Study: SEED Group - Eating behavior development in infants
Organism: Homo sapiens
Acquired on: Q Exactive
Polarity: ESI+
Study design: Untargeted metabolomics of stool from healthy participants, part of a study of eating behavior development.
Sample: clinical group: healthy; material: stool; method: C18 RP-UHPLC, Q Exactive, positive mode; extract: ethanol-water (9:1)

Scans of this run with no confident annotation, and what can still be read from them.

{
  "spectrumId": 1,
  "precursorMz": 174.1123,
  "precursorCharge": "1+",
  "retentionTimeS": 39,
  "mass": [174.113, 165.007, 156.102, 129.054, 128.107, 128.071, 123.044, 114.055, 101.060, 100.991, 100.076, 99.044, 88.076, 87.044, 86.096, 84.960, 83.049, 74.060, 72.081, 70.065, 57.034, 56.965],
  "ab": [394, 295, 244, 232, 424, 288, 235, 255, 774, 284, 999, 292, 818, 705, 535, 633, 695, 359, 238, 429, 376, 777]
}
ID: C8H16NO3+; most likely C8H15NO3 as [M+H]+. No structure assigned.
Assigned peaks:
  m/z 174.113 C8H16NO3+ precursor
  m/z 156.102 C8H14NO2+
  m/z 129.054 C6H9O3+
  m/z 128.107 C7H14NO+
  m/z 128.071 C6H10NO2+
  m/z 114.055 C5H8NO2+
  m/z 101.060 C5H9O2+
  m/z 100.076 C5H10NO+
  m/z 99.044 C5H7O2+
  m/z 88.076 C4H10NO+
  m/z 87.044 C4H7O2+
  m/z 86.096 C5H12N+
  m/z 83.049 C5H7O+
  m/z 74.060 C3H8NO+
  m/z 72.081 C4H10N+
  m/z 70.065 C4H8N+
  m/z 57.034 C3H5O+

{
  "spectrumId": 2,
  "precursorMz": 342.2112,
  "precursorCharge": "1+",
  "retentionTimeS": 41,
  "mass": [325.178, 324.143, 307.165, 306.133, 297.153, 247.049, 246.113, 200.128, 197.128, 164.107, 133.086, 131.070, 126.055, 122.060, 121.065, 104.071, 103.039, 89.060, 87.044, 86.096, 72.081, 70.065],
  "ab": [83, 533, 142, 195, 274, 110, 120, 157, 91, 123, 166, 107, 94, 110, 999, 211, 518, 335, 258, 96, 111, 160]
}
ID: Best ion formula, uncertain: C14H32NO8+. A better scan would help confirm this.
Assigned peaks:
  m/z 297.153 C12H25O8+
  m/z 164.107 C10H14NO+
  m/z 131.070 C6H11O3+
  m/z 121.065 C8H9O+
  m/z 103.039 C4H7O3+
  m/z 89.060 C4H9O2+
  m/z 87.044 C4H7O2+

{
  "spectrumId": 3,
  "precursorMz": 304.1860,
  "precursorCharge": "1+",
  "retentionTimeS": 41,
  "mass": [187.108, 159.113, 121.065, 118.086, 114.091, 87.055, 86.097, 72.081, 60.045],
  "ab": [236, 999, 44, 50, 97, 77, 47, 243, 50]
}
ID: Tentatively Ser-Val-Val, CC(C)C(NC(=O)C(NC(=O)C(N)CO)C(C)C)C(=O)O or a related isomer (C13H25N3O5, [M+H]+).
Chance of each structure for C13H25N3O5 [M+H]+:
  Ser-Val-Val, CC(C)C(NC(=O)C(NC(=O)C(N)CO)C(C)C)C(=O)O (64%)
  none of these (36%)
Assigned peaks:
  m/z 187.108 C8H15N2O3+
  m/z 159.113 C7H15N2O2+
  m/z 121.065 C8H9O+
  m/z 118.086 C5H12NO2+
  m/z 114.091 C6H12NO+
  m/z 87.055 C3H7N2O+
  m/z 86.097 C5H12N+
  m/z 72.081 C4H10N+
  m/z 60.045 C2H6NO+

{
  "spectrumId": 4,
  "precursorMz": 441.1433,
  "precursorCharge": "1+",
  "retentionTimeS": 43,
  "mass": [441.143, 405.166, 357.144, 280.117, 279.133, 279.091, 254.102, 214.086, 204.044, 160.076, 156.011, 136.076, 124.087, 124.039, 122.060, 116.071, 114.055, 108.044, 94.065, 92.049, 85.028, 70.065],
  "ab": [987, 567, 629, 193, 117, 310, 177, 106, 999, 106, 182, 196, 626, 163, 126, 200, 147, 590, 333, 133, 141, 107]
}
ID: [M+H]+ of C18H24N4O7S; best candidate, uncertain: Cc1cc(C)nc(NS(=O)(=O)c2ccc(NC3OC(CO)C(O)C(O)C3O)cc2)n1. Class: Benzene and substituted derivatives.
Chance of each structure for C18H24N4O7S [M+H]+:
  Cc1cc(C)nc(NS(=O)(=O)c2ccc(NC3OC(CO)C(O)C(O)C3O)cc2)n1 (70%)
  none of these (30%)
Assigned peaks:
  m/z 441.143 C18H25N4O7S+ precursor
  m/z 280.117 C14H18NO5+
  m/z 279.133 C14H19N2O4+
  m/z 279.091 C12H15N4O2S+
  m/z 254.102 C12H16NO5+
  m/z 160.076 C10H10NO+
  m/z 156.011 C6H6NO2S+
  m/z 136.076 C8H10NO+
  m/z 124.087 C6H10N3+
  m/z 124.039 C6H6NO2+
  m/z 122.060 C7H8NO+
  m/z 116.071 C5H10NO2+
  m/z 114.055 C5H8NO2+
  m/z 108.044 C6H6NO+
  m/z 94.065 C6H8N+
  m/z 92.049 C6H6N+
  m/z 85.028 C4H5O2+
  m/z 70.065 C4H8N+

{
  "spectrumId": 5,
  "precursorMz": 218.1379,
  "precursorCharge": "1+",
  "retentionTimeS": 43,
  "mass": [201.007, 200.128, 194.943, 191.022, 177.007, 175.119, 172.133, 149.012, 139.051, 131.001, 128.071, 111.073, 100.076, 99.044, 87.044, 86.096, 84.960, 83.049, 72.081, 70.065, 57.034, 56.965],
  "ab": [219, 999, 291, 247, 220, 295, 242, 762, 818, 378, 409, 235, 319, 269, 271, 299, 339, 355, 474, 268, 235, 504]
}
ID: Best ion formula, uncertain: C10H20NO4+.
Assigned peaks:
  m/z 200.128 C10H18NO3+
  m/z 172.133 C9H18NO2+
  m/z 128.071 C6H10NO2+
  m/z 100.076 C5H10NO+
  m/z 99.044 C5H7O2+
  m/z 87.044 C4H7O2+
  m/z 86.096 C5H12N+
  m/z 83.049 C5H7O+
  m/z 72.081 C4H10N+
  m/z 70.065 C4H8N+
  m/z 57.034 C3H5O+

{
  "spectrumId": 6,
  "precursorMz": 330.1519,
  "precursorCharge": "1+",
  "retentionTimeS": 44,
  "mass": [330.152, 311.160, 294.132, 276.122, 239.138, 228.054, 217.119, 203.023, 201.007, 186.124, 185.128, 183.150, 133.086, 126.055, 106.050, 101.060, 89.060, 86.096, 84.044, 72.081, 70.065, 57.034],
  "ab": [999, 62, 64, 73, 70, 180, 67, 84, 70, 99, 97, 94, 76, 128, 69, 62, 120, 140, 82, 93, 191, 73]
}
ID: Best ion formula, uncertain: C13H25NNaO7+. This ion alone may not settle the call.
Assigned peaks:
  m/z 330.152 C13H25NNaO7+ precursor
  m/z 126.055 C6H8NO2+
  m/z 106.050 C3H8NO3+
  m/z 101.060 C5H9O2+
  m/z 89.060 C4H9O2+
  m/z 86.096 C5H12N+
  m/z 84.044 C4H6NO+
  m/z 72.081 C4H10N+
  m/z 70.065 C4H8N+
  m/z 57.034 C3H5O+

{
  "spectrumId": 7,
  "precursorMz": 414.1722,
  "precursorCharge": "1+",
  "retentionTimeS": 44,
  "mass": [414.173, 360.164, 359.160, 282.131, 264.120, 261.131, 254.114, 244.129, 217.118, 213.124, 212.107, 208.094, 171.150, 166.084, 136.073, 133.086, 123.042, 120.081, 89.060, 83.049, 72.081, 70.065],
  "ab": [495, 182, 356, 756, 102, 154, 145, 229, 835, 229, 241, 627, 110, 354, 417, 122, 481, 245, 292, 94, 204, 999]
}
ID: Losses from the precursor: C5H8O4 to 282.131. By mass alone: 171.150 C9H19N2O+, 120.081 C8H10N+, 89.060 C4H9O2+, 83.049 C5H7O+, 72.081 C4H10N+, 70.065 C4H8N+. Formula: undetermined. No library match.

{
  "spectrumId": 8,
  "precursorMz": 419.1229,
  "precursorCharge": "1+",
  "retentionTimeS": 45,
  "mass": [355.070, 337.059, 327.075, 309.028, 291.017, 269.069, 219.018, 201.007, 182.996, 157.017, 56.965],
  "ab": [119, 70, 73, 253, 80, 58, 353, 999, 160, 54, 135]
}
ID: Formula candidates: C15H23N4O8S+ (80% of fragment height). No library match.
